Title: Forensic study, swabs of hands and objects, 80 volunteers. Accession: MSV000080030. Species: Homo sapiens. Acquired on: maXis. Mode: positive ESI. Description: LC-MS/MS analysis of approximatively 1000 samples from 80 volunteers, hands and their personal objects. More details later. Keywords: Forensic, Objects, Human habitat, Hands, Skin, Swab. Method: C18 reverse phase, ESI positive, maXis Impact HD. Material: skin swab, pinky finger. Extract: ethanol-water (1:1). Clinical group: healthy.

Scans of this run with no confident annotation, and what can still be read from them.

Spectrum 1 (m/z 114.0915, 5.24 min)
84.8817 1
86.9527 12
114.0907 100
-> Ion formula C6H12NO+; adduct and structure open. A better scan would help confirm this.

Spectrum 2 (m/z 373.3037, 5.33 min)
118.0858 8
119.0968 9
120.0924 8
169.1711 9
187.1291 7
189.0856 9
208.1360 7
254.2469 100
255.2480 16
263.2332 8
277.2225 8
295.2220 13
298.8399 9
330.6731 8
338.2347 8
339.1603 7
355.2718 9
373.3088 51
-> Tentative formulas, best first: C20H41N2O4+, score 0.16. Low-mass fragments fit 118.0858 C5H12NO2+.

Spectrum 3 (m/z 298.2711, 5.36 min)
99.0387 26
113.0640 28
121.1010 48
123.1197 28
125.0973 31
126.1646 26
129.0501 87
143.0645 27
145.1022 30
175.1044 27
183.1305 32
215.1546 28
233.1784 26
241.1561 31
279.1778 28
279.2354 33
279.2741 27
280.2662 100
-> Tentative composition C18H36NO2+. A better scan would help confirm this. Much of the strong signal is not assigned to this ion.

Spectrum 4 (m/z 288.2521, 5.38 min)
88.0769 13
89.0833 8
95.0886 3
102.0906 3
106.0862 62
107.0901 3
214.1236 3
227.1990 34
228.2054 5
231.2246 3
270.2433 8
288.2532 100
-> Tentatively Lauryl diethanolamide, CCCCCCCCCCCC(=O)N(CCO)CCO or a related isomer (C16H33NO3, [M+H]+). A better scan would help confirm this.
Ranked candidates for C16H33NO3 [M+H]+: Lauryl diethanolamide, CCCCCCCCCCCC(=O)N(CCO)CCO, p=53%; not listed, p=47%
Peak formulas, by exact mass: 288.2532: precursor; 270.2433: C16H32NO2+; 227.1990: C14H27O2+; 106.0862: C4H12NO2+; 102.0906: C5H12NO+

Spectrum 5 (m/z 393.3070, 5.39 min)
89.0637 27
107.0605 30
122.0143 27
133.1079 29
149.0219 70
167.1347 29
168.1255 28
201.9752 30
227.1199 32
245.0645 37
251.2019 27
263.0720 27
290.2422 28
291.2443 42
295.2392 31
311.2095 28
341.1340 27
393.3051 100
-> Tentative composition C21H42N2NaO3+. This ion alone may not settle the call. Much of the strong signal is not assigned to this ion.

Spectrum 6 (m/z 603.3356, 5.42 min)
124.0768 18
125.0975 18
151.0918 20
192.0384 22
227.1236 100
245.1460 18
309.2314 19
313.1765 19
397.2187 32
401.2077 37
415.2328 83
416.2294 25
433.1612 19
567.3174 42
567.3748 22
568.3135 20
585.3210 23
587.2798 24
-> Ion formula C30H51O12+; adduct and structure open. A better scan would help confirm this. Much of the strong signal is not assigned to this ion.

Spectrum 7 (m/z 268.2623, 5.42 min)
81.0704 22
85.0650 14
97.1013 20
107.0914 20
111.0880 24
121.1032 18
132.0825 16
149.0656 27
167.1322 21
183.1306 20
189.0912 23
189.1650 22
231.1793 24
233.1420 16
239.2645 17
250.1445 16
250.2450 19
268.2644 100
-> Tentative composition C17H34NO+. A better scan would help confirm this. Much of the strong signal is not assigned to this ion.

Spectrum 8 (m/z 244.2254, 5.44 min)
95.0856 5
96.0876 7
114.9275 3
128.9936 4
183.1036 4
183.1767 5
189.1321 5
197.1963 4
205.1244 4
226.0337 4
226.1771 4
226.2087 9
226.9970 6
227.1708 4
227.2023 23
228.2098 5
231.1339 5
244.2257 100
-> Tentative composition C14H30NO2+.
